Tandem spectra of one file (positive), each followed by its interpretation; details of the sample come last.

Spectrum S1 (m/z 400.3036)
tall (over 30%):
271.1537 [C14H23O5+], 383.2784 [C22H39O5+], 400.3050 [C22H42NO5+ (precursor)]
medium (10 to 30%):
121.0673, 133.0898 [C9H11N+•], 165.0924 [C10H13O2+], 199.0720, 299.1655, 383.2485
short (up to 10%):
233.1853
-> Tentative composition C22H42NO5+. This scan alone may not settle the call. It comes off at 1.3 min.

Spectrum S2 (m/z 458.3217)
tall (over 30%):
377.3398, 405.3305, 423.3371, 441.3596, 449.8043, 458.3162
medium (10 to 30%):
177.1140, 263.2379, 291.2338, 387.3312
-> No confident match or formula. It comes off at 1.3 min.

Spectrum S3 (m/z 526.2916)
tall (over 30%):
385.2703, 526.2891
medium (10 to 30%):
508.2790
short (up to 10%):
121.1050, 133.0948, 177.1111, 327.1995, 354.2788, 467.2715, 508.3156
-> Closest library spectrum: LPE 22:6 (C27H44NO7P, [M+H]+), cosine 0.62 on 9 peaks; too weak to name it. It comes off at 1.3 min.

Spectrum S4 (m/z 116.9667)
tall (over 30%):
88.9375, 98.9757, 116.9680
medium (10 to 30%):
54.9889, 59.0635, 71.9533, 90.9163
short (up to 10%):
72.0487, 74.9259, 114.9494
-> Reads as inorganic or metal-containing ion. It comes off at 1.3 min.

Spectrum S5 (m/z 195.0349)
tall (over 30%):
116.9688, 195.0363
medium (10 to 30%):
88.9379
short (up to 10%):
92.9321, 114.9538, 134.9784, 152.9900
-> Reads as inorganic or metal-containing ion. It comes off at 1.4 min.

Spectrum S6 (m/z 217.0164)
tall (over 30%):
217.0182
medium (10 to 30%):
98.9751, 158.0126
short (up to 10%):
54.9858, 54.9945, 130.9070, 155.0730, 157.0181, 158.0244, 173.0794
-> Probably not a sample metabolite as such: iron adduct ion, FeC10H11NO+. It comes off at 1.4 min.

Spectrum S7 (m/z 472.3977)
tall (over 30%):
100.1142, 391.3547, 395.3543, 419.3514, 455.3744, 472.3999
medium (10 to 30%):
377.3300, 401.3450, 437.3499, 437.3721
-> Mass differences fit NH3 to 455.3744. It comes off at 1.4 min.

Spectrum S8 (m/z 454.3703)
tall (over 30%):
283.1750 [C12H27O7+], 437.3480 [C23H49O7+], 454.3719 [C23H52NO7+ (precursor)]
medium (10 to 30%):
89.0613, 133.0881
short (up to 10%):
141.1009, 149.0231, 177.1113 [C8H17O4+], 401.3362, 419.2512
-> Tentatively CCCCCCCCCCCOCCOCCOCCOCCOCCOCCO or a related isomer (C23H48O7, [M+NH4]+). It comes off at 1.4 min.
Candidates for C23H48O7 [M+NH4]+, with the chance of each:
  CCCCCCCCCCCOCCOCCOCCOCCOCCOCCO (0.39)
  CCCCCCCCCC(C)OCCOCCOCCOCCOCCOCCO (in silico) (0.03)
  not listed (0.58)

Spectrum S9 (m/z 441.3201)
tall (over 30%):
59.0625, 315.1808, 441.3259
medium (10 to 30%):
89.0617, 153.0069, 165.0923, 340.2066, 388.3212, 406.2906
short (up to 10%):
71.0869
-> Low-mass fragments fit 165.0923 C10H13O2+. It comes off at 1.6 min.

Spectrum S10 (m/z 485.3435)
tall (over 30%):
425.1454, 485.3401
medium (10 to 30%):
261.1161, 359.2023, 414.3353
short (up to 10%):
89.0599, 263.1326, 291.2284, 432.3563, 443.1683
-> Low-mass fragments fit 89.0599 C4H9O2+. Often a marker: 89.0599 (polyethylene glycol unit); isomers are possible. It comes off at 1.6 min.

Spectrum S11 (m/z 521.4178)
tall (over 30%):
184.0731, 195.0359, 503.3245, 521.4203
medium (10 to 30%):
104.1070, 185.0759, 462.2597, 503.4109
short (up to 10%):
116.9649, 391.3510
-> Mass differences fit H2O to 503.4109. Low-mass fragments fit 104.1070 C5H14NO+. Often a marker: 104.1070 (choline); isomers are possible. It comes off at 1.6 min.

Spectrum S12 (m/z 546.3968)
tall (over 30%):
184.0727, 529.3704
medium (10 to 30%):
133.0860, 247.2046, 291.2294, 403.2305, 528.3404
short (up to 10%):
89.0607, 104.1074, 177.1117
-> Low-mass fragments fit 104.1074 C5H14NO+, 89.0607 C4H9O2+. It comes off at 1.6 min.

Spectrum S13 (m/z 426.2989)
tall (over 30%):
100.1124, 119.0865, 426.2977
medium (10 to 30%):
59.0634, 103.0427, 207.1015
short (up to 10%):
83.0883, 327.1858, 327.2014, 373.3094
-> Candidate ion formulas, none certain: C24H44NO3S+ (score 0.27, explains 66%). Low-mass fragments fit 119.0865 C9H11+, 100.1124 C6H14N+. It comes off at 1.6 min.

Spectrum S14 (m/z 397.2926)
tall (over 30%):
271.1532 [C14H23O5+], 397.2937 [C23H41O5+ (precursor)]
medium (10 to 30%):
165.0909 [C10H13O2+], 291.2299, 380.2160
short (up to 10%):
89.0577, 119.0885, 121.0658 [C8H9O+], 150.0292, 247.2068 [C17H27O+]
-> Ion C23H41O5+, likely [M+H]+ of C23H40O5; structure open. This scan alone may not settle the call. It comes off at 1.7 min.
Candidates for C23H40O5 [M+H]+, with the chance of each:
  CCCCCCC(C)(C)c1ccc(OCCOCCOCCOCCO)cc1 (0.28)
  nonoxynol 4, CCCCCCCCCc1ccc(OCCOCCOCCOCCO)cc1 (0.18)
  CC(C)CCCCCCc1ccc(OCCOCCOCCOCCO)cc1 (0.03)
  not listed (0.51)

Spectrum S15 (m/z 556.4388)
tall (over 30%):
371.2267 [C16H35O9+], 556.4391 [C28H62NO9+ (precursor)]
medium (10 to 30%):
133.0867 [C6H13O3+], 498.3430, 521.4165, 539.4175 [C28H59O9+]
short (up to 10%):
89.0615, 177.1114 [C8H17O4+], 497.3394, 503.4091
-> Tentatively Octaethylene glycol monododecyl ether, CCCCCCCCCCCCOCCOCCOCCOCCOCCOCCOCCOCCO or a related isomer (C28H58O9, [M+NH4]+). It comes off at 1.7 min.
Candidates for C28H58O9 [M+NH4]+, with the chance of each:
  Octaethylene glycol monododecyl ether, CCCCCCCCCCCCOCCOCCOCCOCCOCCOCCOCCOCCO (0.60)
  CCCCCCCCCCC(C)OCCOCCOCCOCCOCCOCCOCCOCCO (in silico) (0.03)
  not listed (0.37)

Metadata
Source: Homo sapiens
Clinical group: healthy control
Method: positive mode QTOF
Material: fasted plasma
Data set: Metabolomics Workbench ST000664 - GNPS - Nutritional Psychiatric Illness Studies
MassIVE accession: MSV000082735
